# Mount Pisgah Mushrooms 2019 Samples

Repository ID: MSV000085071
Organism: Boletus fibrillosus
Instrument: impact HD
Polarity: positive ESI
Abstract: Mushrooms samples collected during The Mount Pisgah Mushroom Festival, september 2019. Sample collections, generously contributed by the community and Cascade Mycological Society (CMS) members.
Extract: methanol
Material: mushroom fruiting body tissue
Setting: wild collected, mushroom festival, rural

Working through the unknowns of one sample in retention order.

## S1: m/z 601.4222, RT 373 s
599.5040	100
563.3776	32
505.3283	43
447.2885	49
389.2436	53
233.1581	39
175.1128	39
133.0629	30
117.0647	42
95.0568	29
Unknown.

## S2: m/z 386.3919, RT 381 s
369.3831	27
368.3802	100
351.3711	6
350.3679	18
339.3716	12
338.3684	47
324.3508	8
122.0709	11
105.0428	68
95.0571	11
Mass differences fit H2O to 368.3802. By mass alone: 122.0709 C6H8N3+.

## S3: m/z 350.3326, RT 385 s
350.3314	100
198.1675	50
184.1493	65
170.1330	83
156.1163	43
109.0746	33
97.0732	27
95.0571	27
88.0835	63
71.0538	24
No confident match or formula.

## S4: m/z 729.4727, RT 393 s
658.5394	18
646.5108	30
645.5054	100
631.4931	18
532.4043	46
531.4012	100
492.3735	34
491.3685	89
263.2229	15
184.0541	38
Mass differences fit H3PO4 to 631.4931. Best ion formula, uncertain: C39H70O10P+. Another ion of the same compound would help confirm this.

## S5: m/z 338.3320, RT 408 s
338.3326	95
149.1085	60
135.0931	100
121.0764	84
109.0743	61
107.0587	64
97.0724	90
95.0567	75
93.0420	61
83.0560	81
By mass alone: 121.0764 C7H9N2+.

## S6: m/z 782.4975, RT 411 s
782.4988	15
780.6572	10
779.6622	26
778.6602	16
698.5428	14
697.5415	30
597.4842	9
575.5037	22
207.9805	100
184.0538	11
Probably PS 34:2, C40H74NO10P, as [M+Na]+. Another ion of the same compound would help confirm this.

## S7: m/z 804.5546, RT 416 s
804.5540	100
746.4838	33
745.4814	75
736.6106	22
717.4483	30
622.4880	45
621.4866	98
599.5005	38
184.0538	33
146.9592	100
Mass differences fit C3H9N to 745.4814. Best ion formula, uncertain: C44H80NNaO8P+. This scan alone may not settle the call.

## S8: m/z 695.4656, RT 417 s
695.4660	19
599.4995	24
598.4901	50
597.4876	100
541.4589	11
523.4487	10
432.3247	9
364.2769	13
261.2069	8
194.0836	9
Mass differences fit H3PO4 to 597.4876. Best ion formula, uncertain: C39H68O8P+.

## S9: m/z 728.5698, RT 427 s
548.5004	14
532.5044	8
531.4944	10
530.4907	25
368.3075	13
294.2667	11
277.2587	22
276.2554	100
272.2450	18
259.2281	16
Best ion formula, uncertain: C41H78NO9+. This scan alone may not settle the call.

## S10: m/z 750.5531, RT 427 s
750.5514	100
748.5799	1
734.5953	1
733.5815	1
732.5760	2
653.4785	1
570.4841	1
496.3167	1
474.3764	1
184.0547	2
Best ion formula, uncertain: C43H76NO9+. This scan alone may not settle the call.

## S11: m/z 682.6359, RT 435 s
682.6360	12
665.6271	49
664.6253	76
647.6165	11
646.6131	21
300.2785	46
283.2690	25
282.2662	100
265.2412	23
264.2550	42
Mass differences fit H2O to 664.6253, 2 H2O to 646.6131. Best ion formula, uncertain: C42H84NO5+.

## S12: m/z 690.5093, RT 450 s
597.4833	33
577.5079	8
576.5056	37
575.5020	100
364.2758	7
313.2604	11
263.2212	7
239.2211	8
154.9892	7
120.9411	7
Best ion formula, uncertain: C37H73NO8P+.

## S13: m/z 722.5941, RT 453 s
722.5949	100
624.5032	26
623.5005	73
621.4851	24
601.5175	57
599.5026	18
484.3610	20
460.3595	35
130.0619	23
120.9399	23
No confident match or formula.

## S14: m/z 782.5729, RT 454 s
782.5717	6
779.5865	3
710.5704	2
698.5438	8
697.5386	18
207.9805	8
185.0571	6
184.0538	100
Best ion formula, uncertain: C44H81NO8P+. Another ion of the same compound would help confirm this.

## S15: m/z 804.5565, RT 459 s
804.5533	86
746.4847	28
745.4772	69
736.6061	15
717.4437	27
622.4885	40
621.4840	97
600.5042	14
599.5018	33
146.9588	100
Best ion formula, uncertain: C44H80NNaO8P+. This scan alone may not settle the call.

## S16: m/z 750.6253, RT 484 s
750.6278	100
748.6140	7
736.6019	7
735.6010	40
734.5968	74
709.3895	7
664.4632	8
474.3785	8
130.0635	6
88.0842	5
Best ion formula, uncertain: C45H84NO7+.

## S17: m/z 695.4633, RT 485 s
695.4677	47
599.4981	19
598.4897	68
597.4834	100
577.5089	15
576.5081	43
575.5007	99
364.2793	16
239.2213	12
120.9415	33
Mass differences fit H3PO4 to 597.4834. Probably PA 34:2, C37H69O8P, as [M+Na]+.

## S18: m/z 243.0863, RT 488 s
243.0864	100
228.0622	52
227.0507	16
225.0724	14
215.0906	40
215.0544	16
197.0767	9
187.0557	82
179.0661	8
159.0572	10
Mass differences fit CO to 215.0906, C2H4 to 215.0544.

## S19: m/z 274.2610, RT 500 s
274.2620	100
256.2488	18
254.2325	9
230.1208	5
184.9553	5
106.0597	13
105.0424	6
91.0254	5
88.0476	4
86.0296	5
Mass differences fit H2O to 256.2488.

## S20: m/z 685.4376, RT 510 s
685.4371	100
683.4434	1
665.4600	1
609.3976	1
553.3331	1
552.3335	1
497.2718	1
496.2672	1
Best ion formula, uncertain: C42H63NaO4P+. Another ion of the same compound would help confirm this.

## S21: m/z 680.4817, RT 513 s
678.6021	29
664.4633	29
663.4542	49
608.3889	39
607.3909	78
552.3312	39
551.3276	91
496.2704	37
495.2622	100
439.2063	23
Mass differences fit NH3 to 663.4542. Best ion formula, uncertain: C42H67NO4P+.

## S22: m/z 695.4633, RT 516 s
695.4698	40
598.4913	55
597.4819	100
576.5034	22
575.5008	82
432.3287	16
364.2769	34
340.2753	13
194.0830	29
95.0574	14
The ion is C37H69NaO8P+. Likely class: Glycerophospholipids.

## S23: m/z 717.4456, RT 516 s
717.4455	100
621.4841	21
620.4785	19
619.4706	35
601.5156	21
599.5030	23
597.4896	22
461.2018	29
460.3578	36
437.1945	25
Best ion formula, uncertain: C39H67NaO8P+. This scan alone may not settle the call.

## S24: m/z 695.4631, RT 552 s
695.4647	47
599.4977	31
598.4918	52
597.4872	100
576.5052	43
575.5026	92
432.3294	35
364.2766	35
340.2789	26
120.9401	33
Mass differences fit H3PO4 to 597.4872. Probably PA 34:2, C37H69O8P, as [M+Na]+.

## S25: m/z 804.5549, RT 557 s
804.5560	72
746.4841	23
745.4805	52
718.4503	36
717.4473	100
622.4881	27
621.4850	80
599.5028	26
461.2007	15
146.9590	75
Mass differences fit C3H9N to 745.4805. A weak lead: PC 36:4, C44H80NO8P, [M+Na]+.

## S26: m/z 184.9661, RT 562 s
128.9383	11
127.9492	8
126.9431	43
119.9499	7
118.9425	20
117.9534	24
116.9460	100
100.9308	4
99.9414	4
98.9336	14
Reads as inorganic or metal-containing ion.
